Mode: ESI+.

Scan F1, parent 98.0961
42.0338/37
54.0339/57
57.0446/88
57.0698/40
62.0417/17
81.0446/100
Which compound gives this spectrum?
Composition C6H12N+; not identified further. This scan alone may not settle the call. The spectrum may be mixed. Observed at 73 s. Energy setting: 50.

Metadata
Acquired on: Thermo Orbitrap Exploris 240
Run details: run type: blank
Project: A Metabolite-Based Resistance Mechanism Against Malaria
